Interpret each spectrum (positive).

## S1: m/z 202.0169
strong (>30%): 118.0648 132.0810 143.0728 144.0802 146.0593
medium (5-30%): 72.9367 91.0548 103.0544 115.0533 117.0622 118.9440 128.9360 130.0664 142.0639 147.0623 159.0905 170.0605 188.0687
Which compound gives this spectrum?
Unknown. Retention time: 87 s.

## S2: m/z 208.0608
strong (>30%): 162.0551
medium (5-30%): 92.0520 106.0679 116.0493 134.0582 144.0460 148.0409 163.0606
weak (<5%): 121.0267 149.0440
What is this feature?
Best ion formula, uncertain: C10H10NO4+. Another ion of the same compound would help confirm this. Confidence 0.88. Retention time: 145 s.
Peak formulas, by exact mass: 162.0551: C9H8NO2+ (CH2O2 lost) | 116.0493: C8H6N+ (C2H4O4 lost)

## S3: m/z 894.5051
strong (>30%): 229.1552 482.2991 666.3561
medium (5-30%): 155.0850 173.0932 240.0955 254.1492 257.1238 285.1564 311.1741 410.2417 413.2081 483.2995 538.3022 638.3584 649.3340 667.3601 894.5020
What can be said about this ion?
Small ions: 155.0850 C12H11+. Retention time: 204 s.

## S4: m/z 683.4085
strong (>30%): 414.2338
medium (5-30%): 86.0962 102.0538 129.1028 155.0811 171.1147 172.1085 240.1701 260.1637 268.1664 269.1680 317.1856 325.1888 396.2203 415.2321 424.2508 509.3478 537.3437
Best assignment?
Ion C31H55N8O9+, likely [M+H]+ of C31H54N8O9; structure open. Confidence 0.84. Retention time: 220 s.
Peak formulas, by exact mass: 424.2508: C15H34N7O7+ | 414.2338: C18H32N5O6+ | 396.2203: C13H30N7O7+ | 325.1888: C16H21N8+ | 317.1856: C18H25N2O3+ | 268.1664: C13H22N3O3+ | 260.1637: C16H22NO2+ | 240.1701: C12H22N3O2+ | 172.1085: C7H14N3O2+ | 155.0811: C7H11N2O2+ | 129.1028: C6H13N2O+ | 86.0962: C5H12N+

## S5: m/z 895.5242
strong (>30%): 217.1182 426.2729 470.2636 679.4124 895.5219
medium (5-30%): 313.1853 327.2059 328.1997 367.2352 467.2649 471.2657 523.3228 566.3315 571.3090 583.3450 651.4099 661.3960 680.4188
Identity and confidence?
Not annotated. Retention time: 225 s.

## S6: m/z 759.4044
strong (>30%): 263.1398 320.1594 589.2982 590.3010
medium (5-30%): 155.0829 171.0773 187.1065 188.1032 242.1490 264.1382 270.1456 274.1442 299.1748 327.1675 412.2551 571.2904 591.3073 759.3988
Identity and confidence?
Ion C36H55N8O10+, likely [M+H]+ of C36H54N8O10; structure open. Confidence 0.78. Retention time: 226 s.
Peak formulas, by exact mass: 759.3988: precursor | 589.2982: C28H41N6O8+ | 299.1748: C18H23N2O2+ | 274.1442: C16H20NO3+ | 264.1382: C18H18NO+ | 263.1398: C14H19N2O3+ | 188.1032: C7H14N3O3+ | 171.0773: C7H11N2O3+

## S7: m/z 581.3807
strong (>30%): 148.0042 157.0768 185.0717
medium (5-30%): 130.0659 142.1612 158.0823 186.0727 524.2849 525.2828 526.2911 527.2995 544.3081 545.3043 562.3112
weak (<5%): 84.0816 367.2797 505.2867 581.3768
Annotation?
Small ions: 157.0768 C10H9N2+, 130.0659 C9H8N+. Retention time: 311 s.

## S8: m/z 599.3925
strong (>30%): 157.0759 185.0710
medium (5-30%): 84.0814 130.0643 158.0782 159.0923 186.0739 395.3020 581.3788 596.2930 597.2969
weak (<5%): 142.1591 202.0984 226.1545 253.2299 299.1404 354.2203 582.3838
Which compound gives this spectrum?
Small ions: 159.0923 C10H11N2+, 157.0759 C10H9N2+, 84.0814 C5H10N+. Retention time: 311 s.

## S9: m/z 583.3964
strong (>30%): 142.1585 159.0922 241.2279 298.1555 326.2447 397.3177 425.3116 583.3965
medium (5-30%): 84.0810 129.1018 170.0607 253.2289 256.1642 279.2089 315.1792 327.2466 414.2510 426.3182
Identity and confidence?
Small ions: 159.0922 C10H11N2+, 142.1585 C9H20N+, 84.0810 C5H10N+. Retention time: 318 s.

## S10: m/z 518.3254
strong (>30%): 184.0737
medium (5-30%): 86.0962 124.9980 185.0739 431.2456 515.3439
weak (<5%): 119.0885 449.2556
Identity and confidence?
Best ion formula, uncertain: C26H49NO7P+. A better scan would help confirm this. Confidence 0.59. Retention time: 360 s.
Peak formulas, by exact mass: 184.0737: C5H15NO4P+ | 86.0962: C5H12N+

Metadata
Organism: Acinonyx jubatus
MS platform: maXis
Preparation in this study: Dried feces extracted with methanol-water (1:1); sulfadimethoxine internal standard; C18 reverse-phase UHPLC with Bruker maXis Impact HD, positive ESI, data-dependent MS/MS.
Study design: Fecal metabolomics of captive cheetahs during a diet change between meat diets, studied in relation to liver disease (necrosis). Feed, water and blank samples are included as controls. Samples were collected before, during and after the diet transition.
Sample metadata: health: healthy; time: DAY 15; method: C18 positive ESI maXis; material: feces; treatment: diet change to new meat diet
Title: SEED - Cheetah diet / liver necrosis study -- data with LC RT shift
